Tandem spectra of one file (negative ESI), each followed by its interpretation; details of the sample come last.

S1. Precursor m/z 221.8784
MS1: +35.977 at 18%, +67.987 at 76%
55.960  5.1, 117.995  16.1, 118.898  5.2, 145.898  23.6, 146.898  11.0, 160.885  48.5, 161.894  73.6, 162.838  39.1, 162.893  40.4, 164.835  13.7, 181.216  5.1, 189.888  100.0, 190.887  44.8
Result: Reads as inorganic or metal-containing ion. (p = 0.80). Elutes at 2081 s. CE 21.5.

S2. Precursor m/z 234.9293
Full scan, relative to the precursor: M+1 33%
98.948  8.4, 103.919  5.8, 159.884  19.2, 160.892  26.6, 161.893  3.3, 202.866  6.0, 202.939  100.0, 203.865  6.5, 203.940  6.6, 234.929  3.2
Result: Reads as inorganic or metal-containing ion. (p = 0.80). Elutes at 2076 s. CE 21.5.

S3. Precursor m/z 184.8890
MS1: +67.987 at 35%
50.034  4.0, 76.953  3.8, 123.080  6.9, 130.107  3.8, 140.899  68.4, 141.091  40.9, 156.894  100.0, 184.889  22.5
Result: Precursor loses CO to 156.894, CO2 to 140.899. No formula scored well. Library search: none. Elutes at 2081 s. CE 21.5.

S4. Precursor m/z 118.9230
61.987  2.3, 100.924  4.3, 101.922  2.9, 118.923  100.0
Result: Reads as inorganic or metal-containing ion. This scan alone may not settle the call. (p = 0.78). Elutes at 2082 s. CE 21.5.

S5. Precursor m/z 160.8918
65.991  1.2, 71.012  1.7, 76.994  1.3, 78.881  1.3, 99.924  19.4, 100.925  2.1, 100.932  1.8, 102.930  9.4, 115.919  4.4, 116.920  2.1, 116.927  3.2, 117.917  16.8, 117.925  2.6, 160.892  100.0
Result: Reads as inorganic or metal-containing ion. (p = 0.80) The spectrum may be mixed. Elutes at 2078 s. CE 21.5.

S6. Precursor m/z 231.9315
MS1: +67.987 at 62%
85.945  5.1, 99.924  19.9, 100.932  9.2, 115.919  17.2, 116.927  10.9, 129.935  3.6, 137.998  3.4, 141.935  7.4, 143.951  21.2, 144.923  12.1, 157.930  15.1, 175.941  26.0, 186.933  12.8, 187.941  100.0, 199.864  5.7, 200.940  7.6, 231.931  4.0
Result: Reads as inorganic or metal-containing ion. (p = 0.80). Elutes at 2076 s. CE 21.5.

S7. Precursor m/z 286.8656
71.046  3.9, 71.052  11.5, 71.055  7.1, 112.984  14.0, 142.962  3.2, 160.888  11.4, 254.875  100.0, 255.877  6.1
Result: Reads as inorganic or metal-containing ion. This scan alone may not settle the call. (p = 0.78). Elutes at 2077 s. CE 21.5.

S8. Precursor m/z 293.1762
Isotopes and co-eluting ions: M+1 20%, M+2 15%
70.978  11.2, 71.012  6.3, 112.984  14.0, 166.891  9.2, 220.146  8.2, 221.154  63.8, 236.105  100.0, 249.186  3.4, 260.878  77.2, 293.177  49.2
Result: C17H25O4-; most likely C17H26O4 as [M-H]-. No structure assigned. This scan alone may not settle the call. (p = 0.86). Elutes at 2076 s. CE 21.5.
Peak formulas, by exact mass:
m/z 221.154 C14H21O2-
m/z 236.105 C13H16O4-•
m/z 293.177 C17H25O4- (precursor)

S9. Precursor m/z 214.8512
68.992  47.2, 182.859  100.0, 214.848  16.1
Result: Reads as inorganic or metal-containing ion. (p = 0.80) The spectrum may be mixed. Elutes at 2080 s. CE 21.5.

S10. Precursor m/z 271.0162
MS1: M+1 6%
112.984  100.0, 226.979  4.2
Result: Reads as inorganic or metal-containing ion. (p = 0.80). Elutes at 2076 s. CE 21.5.

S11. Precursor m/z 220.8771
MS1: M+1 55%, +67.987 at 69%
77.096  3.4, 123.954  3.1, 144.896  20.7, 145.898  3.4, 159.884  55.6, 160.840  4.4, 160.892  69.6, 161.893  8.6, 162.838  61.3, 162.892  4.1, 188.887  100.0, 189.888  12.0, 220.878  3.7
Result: Reads as inorganic or metal-containing ion. (p = 0.80). Elutes at 2081 s. CE 21.5.

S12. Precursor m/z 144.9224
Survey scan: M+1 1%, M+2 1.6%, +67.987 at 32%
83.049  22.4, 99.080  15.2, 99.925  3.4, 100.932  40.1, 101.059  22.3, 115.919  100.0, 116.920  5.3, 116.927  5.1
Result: Reads as inorganic or metal-containing ion. (p = 0.80). Elutes at 2080 s. CE 21.5.

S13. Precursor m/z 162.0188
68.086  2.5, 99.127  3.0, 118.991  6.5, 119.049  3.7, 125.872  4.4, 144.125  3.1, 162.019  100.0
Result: Reads as inorganic or metal-containing ion. This scan alone may not settle the call. (p = 0.78) The spectrum may be mixed. Elutes at 2080 s. CE 21.5.

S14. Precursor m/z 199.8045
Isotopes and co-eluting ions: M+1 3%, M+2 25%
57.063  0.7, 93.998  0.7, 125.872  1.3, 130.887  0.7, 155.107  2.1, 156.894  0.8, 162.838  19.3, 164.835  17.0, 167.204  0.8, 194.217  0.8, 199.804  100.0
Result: Reads as inorganic or metal-containing ion. (p = 0.80). Elutes at 2079 s. CE 21.5.

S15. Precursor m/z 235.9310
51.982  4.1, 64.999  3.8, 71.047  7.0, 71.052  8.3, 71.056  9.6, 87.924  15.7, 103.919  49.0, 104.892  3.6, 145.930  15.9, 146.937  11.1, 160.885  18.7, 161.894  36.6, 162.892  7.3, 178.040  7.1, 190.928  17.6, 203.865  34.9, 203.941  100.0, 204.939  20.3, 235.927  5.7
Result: Reads as inorganic or metal-containing ion. (p = 0.80) The spectrum may be mixed. Elutes at 2075 s. CE 21.5.

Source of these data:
Organism: Solanum lycopersicum
MS platform: Thermo Q Exactive Plus Orbitrap
Study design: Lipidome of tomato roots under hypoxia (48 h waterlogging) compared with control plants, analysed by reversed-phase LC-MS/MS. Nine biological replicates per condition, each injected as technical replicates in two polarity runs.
Strain: Moneymaker
Material: roots
Extract: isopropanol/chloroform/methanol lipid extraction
Treatment: control (no waterlogging)
Method: C30 reversed phase, negative mode
Data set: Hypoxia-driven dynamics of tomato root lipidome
